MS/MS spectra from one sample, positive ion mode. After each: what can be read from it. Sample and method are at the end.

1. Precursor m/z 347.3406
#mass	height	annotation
109.074	60	C6H9N2+
123.089	178	C7H11N2+
150.110	50
253.901	54
347.341	999	C23H43N2+ (precursor)
Call: Tentative composition C23H43N2+. (p = 0.72). Eluted at 640 s.

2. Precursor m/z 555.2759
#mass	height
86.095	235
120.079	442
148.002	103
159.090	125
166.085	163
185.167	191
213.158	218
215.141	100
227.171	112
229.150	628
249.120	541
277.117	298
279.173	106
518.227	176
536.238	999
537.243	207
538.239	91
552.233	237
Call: Low-mass fragments fit 86.095 C5H12N+. Often a marker: 86.095 (leucine or isoleucine immonium); isomers are possible. Eluted at 244 s.

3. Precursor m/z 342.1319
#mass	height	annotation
147.040	74
165.016	34
177.051	55	C10H9O3+
179.032	41	C9H7O4+
204.064	48	C11H10NO3+
205.047	999	C11H9O4+
206.050	114
222.073	101	C11H12NO4+
223.058	54	C11H11O5+
325.105	98	C19H17O5+ loss of NH3
342.131	54	C19H20NO5+ (precursor)
Call: [M+H]+ of C19H19NO5, probably O=C1CC(c2ccc(O)cc2)Oc2cc(O)c(C3CCCN3)c(O)c21. Class: Flavonoids. (p = 0.77). Eluted at 216 s.
Candidates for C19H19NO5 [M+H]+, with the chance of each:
O=C1CC(c2ccc(O)cc2)Oc2cc(O)c(C3CCCN3)c(O)c21, p=0.77
something else, p=0.23

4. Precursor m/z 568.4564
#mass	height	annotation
102.089	80	C5H12NO+
123.116	200	C9H15+
311.292	311	C20H39O2+
312.296	105
328.320	37
368.351	999	C23H46NO2+
369.356	341
394.367	32
568.461	341
Call: Ion C33H62NO6+, likely [M+H]+ of C33H61NO6; structure open. (p = 0.85). Eluted at 490 s.
Candidates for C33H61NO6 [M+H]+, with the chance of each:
CCCCCCCCCCCCCCCCCC(=O)OCCN1C(C)(C)CC(OC(=O)CCC(=O)O)CC1(C)C (in silico), p=0.21
something else, p=0.79

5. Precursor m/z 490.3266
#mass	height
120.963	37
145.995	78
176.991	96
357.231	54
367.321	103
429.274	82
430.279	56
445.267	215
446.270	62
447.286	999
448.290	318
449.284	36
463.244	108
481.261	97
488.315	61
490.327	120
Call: Ion formula C23H50NNaO6P+; adduct and structure open. Another ion of the same compound would help confirm this. Eluted at 434 s.

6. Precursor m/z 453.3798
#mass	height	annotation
70.065	30	C4H8N+
112.083	53
115.084	39	C5H11N2O+
130.084	210
135.115	27	C10H15+
155.079	46	C7H11N2O2+
172.105	607	C7H14N3O2+
173.105	37	C11H13N2+
189.134	30
280.298	155	C19H38N+
281.302	40
376.335	32
393.345	35	C24H45N2O2+ loss of CH4N2O
394.329	207	C24H44NO3+ loss of CH5N3
395.333	54
436.353	195
437.356	72
453.379	999	C25H49N4O3+ (precursor)
Call: Ion C25H49N4O3+, likely [M+H]+ of C25H48N4O3; structure open. Class: Carboxylic acids and derivatives. (p = 0.93). Eluted at 415 s.

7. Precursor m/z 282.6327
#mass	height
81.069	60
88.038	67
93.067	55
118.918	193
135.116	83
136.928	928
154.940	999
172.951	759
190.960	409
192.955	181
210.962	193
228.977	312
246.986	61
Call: Likely inorganic or metal-containing ion. (p = 0.80). Eluted at 419 s.

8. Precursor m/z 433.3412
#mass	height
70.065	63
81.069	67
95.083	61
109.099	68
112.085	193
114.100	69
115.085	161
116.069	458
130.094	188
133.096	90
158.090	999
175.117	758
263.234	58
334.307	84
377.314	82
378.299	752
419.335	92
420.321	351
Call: Low-mass fragments fit 116.069 C5H10NO2+, 115.085 C5H11N2O+, 114.100 C5H12N3+, 81.069 C6H9+, 70.065 C4H8N+. Eluted at 368 s.

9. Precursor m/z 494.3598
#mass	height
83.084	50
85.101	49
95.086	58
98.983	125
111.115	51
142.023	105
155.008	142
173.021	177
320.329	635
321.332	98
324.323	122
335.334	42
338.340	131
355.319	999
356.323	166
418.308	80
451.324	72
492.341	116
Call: Formula candidates: C25H53NO6P+ (84% of fragment height). If right, neutral C25H52NO6P, [M+H]+. If C25H53NO6P+: fragment formulas: 355.319 C22H43O3+, 338.340 C22H44NO+, 324.323 C21H42NO+, 320.329 C22H42N+, 155.008 C3H8O5P+, 111.115 C8H15+, 98.983 H4O4P+, 95.086 C7H11+, 85.101 C6H13+, 83.084 C6H11+. Eluted at 441 s.

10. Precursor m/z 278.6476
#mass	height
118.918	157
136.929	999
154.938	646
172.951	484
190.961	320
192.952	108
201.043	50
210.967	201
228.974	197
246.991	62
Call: Likely inorganic or metal-containing ion. (p = 0.80). Eluted at 424 s.

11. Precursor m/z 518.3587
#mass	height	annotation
120.965	30
145.995	51	C2H6NNaO3P+
395.350	131
449.286	35
457.305	67
473.298	55	C23H47NaO6P+ loss of C2H7N
475.315	999	C23H49NaO6P+ loss of C2H5N
476.319	248
477.319	33
491.275	50
509.293	47
515.333	34
516.338	36
518.357	104	C25H54NNaO6P+ (precursor)
Call: Likely the lipid LPE O-20:0 (C25H54NO6P, [M+Na]+). (p = 0.75). Eluted at 473 s.

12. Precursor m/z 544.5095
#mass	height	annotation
252.268	118
264.266	999	C18H34N+
265.268	140
282.281	107
544.510	61
Call: Tentatively the lipid Cer 36:3;O2 (C36H67NO3, [M+H-H2O]+). Another ion of the same compound would help confirm this. (p = 0.55). Eluted at 628 s.

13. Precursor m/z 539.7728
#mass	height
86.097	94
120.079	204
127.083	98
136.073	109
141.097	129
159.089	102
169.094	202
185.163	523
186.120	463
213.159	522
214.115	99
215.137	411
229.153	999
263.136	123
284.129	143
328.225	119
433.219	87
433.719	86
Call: Not annotated. Eluted at 225 s.

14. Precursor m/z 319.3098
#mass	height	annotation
122.081	42
123.089	222	C7H11N2+
135.088	38
136.092	42
304.284	43
317.118	58
319.309	999	C21H39N2+ (precursor)
Call: Likely N,N-dimethyl-1-tetradecylpyridin-1-ium-4-amine, CCCCCCCCCCCCCC[n+]1ccc(N(C)C)cc1 or a close isomer (C21H39N2, [M]+). (p = 0.71). Eluted at 595 s.
Candidates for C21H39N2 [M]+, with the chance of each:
N,N-dimethyl-1-tetradecylpyridin-1-ium-4-amine, CCCCCCCCCCCCCC[n+]1ccc(N(C)C)cc1, p=0.71
something else, p=0.29

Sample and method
Species: Mus musculus
Instrument: impact
Preparation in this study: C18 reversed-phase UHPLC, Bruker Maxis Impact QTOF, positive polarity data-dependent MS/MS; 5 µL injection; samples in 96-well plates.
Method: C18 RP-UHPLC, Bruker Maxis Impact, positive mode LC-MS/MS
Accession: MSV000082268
